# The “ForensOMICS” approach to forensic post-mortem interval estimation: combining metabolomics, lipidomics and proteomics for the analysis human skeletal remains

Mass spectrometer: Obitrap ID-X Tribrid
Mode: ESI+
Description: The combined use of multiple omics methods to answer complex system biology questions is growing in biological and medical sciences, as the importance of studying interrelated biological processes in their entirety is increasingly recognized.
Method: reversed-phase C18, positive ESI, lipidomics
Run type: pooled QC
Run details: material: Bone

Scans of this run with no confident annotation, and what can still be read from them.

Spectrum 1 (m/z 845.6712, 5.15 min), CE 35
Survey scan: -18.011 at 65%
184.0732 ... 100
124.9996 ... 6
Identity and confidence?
Fragment formulas: 184.0732 C5H15NO4P+, 124.9996 C2H6O4P+. Best ion formula, uncertain: C47H94N2O8P+.

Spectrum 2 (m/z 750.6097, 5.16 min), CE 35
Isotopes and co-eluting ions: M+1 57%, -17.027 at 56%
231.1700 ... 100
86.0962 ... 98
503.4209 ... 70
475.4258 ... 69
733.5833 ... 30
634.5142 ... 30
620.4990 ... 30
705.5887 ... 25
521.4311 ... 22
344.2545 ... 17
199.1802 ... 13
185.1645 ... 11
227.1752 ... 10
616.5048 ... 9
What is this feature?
Neutral losses: NH3 to 733.5833, CH3NO to 705.5887. Small ions: 86.0962 C5H12N+. Commonly read as 86.0962 (leucine or isoleucine immonium), though other structures fit.

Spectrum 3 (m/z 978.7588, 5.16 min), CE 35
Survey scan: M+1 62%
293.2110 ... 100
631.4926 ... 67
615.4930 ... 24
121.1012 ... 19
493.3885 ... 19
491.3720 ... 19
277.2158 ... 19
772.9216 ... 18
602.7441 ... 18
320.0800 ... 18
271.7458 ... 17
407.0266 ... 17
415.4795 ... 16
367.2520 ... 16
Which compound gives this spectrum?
Small ions: 121.1012 C9H13+.

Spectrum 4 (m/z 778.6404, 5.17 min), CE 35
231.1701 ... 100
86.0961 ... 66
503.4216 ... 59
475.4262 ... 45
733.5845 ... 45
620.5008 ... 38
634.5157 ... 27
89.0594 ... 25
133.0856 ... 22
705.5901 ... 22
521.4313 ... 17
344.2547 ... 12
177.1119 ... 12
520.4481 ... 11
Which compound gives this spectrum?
Small ions: 89.0594 C4H9O2+, 86.0961 C5H12N+. Commonly read as 89.0594 (polyethylene glycol unit), though other structures fit. The spectrum may be mixed.

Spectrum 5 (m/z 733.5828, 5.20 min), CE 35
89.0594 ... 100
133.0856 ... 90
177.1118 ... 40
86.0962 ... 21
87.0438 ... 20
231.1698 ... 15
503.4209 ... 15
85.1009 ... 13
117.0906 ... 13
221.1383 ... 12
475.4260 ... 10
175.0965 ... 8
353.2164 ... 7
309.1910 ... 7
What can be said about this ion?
Small ions: 89.0594 C4H9O2+, 87.0438 C4H7O2+, 86.0962 C5H12N+. Commonly read as 89.0594 (polyethylene glycol unit), 86.0962 (leucine or isoleucine immonium), though other structures fit. The spectrum may be mixed.

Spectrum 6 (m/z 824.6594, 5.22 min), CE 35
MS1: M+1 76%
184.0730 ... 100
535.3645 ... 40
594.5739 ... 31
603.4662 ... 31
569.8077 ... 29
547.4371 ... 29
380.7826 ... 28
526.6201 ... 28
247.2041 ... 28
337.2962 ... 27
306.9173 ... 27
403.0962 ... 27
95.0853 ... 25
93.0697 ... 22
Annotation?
Small ions: 95.0853 C7H11+, 93.0697 C7H9+.

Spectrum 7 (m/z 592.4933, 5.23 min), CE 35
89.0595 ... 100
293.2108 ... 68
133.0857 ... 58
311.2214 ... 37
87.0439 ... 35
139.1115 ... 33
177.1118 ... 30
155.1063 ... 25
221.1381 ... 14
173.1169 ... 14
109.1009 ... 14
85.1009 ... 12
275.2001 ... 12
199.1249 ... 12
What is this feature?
Best ion formula, uncertain: C36H66NO5+. A better scan would help confirm this. The spectrum may be mixed.

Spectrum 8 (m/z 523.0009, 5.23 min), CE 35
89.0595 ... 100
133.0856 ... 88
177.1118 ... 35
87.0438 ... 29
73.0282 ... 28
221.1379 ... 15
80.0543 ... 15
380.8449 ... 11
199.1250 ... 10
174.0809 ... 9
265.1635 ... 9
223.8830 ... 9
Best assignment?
Small ions: 89.0595 C4H9O2+, 87.0438 C4H7O2+, 73.0282 C3H5O2+. Commonly read as 89.0595 (polyethylene glycol unit), though other structures fit.

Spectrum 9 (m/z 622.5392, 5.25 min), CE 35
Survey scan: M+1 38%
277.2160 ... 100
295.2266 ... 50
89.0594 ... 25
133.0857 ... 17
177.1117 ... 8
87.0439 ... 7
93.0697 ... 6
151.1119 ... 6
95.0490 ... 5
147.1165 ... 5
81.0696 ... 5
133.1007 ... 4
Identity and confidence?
Small ions: 93.0697 C7H9+, 89.0594 C4H9O2+, 87.0439 C4H7O2+. Commonly read as 89.0594 (polyethylene glycol unit), though other structures fit.

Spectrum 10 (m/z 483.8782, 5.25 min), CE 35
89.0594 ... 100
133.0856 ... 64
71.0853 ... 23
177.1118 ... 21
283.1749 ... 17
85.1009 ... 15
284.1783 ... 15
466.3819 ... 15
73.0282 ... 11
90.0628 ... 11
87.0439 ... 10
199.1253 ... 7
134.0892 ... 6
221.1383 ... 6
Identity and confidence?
Small ions: 89.0594 C4H9O2+, 85.1009 C6H13+, 71.0853 C5H11+. Commonly read as 89.0594 (polyethylene glycol unit), though other structures fit. The spectrum may be mixed.

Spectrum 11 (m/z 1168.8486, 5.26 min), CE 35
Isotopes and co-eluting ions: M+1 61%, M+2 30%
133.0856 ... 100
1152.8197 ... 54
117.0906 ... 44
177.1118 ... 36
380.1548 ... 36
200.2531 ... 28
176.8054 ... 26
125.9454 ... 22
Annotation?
Main product ions: 1152.8197 C57H118NO21+, 380.1548 C15H26NO10+, 117.0906 C6H13O2+. Best ion formula, uncertain: C58H122NO21+.

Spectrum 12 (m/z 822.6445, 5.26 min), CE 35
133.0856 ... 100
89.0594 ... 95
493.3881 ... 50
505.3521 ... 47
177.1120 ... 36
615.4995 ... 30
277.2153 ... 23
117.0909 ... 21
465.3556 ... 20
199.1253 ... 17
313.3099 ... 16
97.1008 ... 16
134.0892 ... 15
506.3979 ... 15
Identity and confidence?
Small ions: 117.0909 C6H13O2+, 97.1008 C7H13+, 89.0594 C4H9O2+. Commonly read as 89.0594 (polyethylene glycol unit), though other structures fit. The spectrum may be mixed.

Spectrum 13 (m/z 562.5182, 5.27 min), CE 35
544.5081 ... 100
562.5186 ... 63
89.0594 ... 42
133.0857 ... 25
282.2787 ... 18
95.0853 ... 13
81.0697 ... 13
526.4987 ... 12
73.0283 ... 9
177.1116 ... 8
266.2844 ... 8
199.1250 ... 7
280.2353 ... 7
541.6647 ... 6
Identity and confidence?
Neutral losses: H2O to 544.5081. Main product ions: 544.5081 C36H66NO2+, 282.2787 C18H36NO+, 95.0853 C7H11+. Best ion formula, uncertain: C36H68NO3+. The spectrum may be mixed.

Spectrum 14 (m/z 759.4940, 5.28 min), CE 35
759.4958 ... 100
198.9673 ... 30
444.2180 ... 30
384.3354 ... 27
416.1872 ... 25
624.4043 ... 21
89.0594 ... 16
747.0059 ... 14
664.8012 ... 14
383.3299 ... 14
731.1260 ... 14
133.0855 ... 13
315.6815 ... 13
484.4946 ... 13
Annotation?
Small ions: 89.0594 C4H9O2+. Commonly read as 89.0594 (polyethylene glycol unit), though other structures fit.

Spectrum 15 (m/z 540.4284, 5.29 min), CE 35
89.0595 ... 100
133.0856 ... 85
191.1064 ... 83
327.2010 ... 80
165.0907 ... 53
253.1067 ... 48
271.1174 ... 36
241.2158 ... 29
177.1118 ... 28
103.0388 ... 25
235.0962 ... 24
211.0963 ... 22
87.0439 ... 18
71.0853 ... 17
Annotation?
Small ions: 103.0388 C4H7O3+, 89.0595 C4H9O2+, 87.0439 C4H7O2+. Commonly read as 89.0595 (polyethylene glycol unit), though other structures fit. The spectrum may be mixed.

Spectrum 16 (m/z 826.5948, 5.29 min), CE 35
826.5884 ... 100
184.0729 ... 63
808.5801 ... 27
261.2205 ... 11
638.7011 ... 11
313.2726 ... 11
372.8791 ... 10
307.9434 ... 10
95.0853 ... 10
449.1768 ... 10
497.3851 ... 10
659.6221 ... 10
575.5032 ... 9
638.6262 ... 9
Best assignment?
Small ions: 95.0853 C7H11+. The spectrum may be mixed.

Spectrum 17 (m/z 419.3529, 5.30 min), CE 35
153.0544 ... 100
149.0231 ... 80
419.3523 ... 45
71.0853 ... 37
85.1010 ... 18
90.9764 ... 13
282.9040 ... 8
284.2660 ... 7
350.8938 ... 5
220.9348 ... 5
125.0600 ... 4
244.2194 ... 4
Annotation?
Small ions: 153.0544 C8H9O3+, 85.1010 C6H13+, 71.0853 C5H11+. The spectrum may be mixed.

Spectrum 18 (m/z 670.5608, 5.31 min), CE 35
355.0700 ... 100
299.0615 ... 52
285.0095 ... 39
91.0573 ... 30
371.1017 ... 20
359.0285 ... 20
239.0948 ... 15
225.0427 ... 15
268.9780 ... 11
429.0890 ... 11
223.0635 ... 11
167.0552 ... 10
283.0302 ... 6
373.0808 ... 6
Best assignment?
Reads as siloxane background ion. The spectrum may be mixed.

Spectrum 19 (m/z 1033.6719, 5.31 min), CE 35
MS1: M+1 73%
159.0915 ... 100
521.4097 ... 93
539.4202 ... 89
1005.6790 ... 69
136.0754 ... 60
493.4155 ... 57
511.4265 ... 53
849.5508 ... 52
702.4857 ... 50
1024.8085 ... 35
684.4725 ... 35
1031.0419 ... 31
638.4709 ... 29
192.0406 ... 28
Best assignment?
Neutral losses: CO to 1005.6790. Small ions: 159.0915 C10H11N2+, 136.0754 C8H10NO+. Commonly read as 159.0915 (tryptophan immonium), 136.0754 (tyrosine immonium), though other structures fit.

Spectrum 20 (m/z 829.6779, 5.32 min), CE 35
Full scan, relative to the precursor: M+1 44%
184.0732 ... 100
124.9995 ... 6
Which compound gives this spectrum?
Peaks explained: 184.0732 C5H15NO4P+, 124.9995 C2H6O4P+. Best ion formula, uncertain: C47H94N2O7P+.

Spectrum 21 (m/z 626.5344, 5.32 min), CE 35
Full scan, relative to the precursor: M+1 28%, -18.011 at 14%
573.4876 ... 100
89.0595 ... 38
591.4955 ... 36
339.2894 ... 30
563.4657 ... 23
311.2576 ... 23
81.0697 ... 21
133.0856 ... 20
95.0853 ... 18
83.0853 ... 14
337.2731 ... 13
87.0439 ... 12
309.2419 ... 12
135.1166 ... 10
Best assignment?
Neutral losses: H2O + NH3 to 591.4955. Assigned ions: 591.4955 C37H67O5+, 573.4876 C37H65O4+, 563.4657 C35H63O5+, 339.2894 C21H39O3+, 311.2576 C19H35O3+, 81.0697 C6H9+. Ion C37H72NO6+, likely [M+NH4]+ of C37H68O6; structure open.

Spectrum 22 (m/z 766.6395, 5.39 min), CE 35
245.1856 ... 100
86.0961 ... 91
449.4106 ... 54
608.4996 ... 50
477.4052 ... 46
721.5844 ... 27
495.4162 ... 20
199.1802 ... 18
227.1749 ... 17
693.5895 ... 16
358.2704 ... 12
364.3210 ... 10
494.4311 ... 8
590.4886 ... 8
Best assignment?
Small ions: 86.0961 C5H12N+. Commonly read as 86.0961 (leucine or isoleucine immonium), though other structures fit.

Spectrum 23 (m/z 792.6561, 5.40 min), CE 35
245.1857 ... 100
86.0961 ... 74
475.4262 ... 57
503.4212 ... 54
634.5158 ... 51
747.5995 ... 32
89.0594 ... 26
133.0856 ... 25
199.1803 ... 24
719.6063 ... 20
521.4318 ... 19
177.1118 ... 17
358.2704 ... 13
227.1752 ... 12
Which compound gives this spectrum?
Neutral losses: C2H7N to 747.5995. Small ions: 89.0594 C4H9O2+, 86.0961 C5H12N+. Commonly read as 89.0594 (polyethylene glycol unit), 86.0961 (leucine or isoleucine immonium), though other structures fit. The spectrum may be mixed.

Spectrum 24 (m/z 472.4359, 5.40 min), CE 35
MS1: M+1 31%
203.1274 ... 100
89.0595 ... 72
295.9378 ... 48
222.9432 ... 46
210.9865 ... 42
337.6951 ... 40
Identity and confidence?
Best ion formula, uncertain: C28H58NO4+.

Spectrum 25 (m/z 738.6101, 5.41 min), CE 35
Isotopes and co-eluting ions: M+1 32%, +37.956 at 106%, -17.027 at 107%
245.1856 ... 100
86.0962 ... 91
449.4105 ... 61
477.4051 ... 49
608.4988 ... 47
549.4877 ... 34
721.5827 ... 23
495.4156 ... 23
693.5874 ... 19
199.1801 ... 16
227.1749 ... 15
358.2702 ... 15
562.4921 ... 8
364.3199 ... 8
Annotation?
Neutral losses: NH3 to 721.5827, CH3NO to 693.5874. Fragments: 477.4051 C29H53N2O3+, 449.4105 C28H53N2O2+, 245.1856 C12H25N2O3+, 86.0962 C5H12N+. Best ion formula, uncertain: C41H80N5O6+.

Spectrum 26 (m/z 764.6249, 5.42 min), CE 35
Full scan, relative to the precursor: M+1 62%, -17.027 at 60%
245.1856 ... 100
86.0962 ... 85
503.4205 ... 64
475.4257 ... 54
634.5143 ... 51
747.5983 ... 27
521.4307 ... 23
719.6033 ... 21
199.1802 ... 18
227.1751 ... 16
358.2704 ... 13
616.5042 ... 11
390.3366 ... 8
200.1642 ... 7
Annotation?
Neutral losses: NH3 to 747.5983, CH3NO to 719.6033. Main product ions: 747.5983 C43H79N4O6+, 634.5143 C37H68N3O5+, 503.4205 C31H55N2O3+, 475.4257 C30H55N2O2+, 245.1856 C12H25N2O3+, 86.0962 C5H12N+. Best ion formula, uncertain: C43H82N5O6+.

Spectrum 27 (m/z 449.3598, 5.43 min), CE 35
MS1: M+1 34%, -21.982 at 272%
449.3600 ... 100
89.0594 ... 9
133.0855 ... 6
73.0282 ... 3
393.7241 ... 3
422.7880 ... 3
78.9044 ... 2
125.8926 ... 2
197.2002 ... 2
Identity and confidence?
Ion C26H50NaO4+, likely [M+Na]+ of C26H50O4; structure open. Class: Fatty Acyls. This ion alone may not settle the call.

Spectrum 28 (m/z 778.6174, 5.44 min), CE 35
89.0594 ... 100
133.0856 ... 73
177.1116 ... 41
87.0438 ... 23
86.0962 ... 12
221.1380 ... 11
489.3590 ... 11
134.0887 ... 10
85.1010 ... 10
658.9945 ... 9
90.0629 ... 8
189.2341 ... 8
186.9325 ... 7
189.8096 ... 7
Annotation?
Small ions: 89.0594 C4H9O2+, 87.0438 C4H7O2+, 86.0962 C5H12N+. Commonly read as 89.0594 (polyethylene glycol unit), though other structures fit.

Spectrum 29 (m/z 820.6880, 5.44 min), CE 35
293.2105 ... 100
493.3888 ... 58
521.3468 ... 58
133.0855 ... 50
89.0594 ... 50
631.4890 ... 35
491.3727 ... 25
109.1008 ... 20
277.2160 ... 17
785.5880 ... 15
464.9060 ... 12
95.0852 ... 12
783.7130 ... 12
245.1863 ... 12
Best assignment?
Small ions: 109.1008 C8H13+, 95.0852 C7H11+, 89.0594 C4H9O2+. Commonly read as 89.0594 (polyethylene glycol unit), though other structures fit.
